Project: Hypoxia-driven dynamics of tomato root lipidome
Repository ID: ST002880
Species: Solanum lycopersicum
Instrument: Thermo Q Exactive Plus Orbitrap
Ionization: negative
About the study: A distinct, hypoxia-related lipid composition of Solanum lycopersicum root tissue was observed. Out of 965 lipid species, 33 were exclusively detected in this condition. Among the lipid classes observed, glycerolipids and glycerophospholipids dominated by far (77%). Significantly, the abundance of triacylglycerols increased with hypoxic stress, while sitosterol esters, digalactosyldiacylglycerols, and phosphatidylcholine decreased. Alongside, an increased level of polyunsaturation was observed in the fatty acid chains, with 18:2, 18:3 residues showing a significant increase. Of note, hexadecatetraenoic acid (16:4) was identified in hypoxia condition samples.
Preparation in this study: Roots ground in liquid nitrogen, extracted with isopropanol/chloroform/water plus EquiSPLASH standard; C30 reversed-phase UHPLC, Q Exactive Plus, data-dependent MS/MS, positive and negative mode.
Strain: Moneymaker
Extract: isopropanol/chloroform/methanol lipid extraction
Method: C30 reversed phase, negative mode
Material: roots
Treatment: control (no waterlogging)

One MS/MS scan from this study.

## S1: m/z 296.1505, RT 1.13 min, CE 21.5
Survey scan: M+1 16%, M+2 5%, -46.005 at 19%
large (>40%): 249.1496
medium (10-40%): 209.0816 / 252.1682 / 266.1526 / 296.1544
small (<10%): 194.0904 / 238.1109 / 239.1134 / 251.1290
Tentative composition C15H22NO5-.
